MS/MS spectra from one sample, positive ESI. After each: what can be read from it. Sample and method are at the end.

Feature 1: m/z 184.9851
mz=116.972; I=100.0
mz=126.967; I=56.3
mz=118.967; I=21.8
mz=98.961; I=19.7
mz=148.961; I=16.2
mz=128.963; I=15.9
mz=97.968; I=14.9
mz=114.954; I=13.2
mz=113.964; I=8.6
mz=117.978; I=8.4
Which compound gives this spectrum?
Reads as inorganic or metal-containing ion. Estimated probability 0.80. Retention 734 s.

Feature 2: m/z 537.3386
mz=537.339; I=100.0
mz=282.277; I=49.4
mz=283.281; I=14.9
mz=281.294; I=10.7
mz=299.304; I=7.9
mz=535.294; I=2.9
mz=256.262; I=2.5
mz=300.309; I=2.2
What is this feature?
Tentative composition C28H50NaO8+. This ion alone may not settle the call. Retention 691 s.

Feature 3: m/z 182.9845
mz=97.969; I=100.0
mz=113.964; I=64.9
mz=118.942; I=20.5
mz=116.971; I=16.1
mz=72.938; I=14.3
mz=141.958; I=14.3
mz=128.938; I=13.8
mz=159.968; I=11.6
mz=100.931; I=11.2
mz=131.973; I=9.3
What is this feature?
Reads as inorganic or metal-containing ion. Estimated probability 0.80. Retention 741 s.

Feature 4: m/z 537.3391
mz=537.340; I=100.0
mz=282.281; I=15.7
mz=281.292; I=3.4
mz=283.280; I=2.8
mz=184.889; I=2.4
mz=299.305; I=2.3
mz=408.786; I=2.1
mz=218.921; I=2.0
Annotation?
Tentative composition C28H50NaO8+. This ion alone may not settle the call. Retention 725 s.

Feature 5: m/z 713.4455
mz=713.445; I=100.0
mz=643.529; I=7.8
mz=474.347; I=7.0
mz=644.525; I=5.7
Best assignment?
Tentative composition C36H66NaO12+. This ion alone may not settle the call. Retention 693 s.

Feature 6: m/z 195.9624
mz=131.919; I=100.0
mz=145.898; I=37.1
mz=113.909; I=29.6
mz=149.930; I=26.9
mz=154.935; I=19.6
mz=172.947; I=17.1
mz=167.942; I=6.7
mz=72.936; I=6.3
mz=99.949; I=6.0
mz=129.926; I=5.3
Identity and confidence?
Reads as inorganic or metal-containing ion. Estimated probability 0.80. Retention 739 s.

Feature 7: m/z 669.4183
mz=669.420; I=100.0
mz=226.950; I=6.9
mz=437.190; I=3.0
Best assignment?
The ion is C34H62NaO11+. This ion alone may not settle the call. Retention 721 s.

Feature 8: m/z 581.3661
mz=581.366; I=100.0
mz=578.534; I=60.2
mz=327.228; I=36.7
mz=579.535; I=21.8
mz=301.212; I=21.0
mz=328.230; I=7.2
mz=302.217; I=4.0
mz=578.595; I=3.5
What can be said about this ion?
Tentative composition C30H54NaO9+. This ion alone may not settle the call. Retention 681 s.

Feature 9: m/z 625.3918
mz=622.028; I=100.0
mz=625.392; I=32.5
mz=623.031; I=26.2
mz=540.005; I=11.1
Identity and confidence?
Tentative composition C32H58NaO10+. This ion alone may not settle the call. Much of the strong signal is not assigned to this ion. Retention 722 s.

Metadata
Sample origin: Homo sapiens
Acquired on: maXis
Preparation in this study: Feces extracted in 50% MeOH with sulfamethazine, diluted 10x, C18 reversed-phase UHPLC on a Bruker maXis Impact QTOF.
Material: feces
Treatment: with buffer
Clinical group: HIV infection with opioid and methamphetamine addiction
Method: C18 RP-UHPLC, Bruker maXis Impact
Extract: 50% methanol
Dataset: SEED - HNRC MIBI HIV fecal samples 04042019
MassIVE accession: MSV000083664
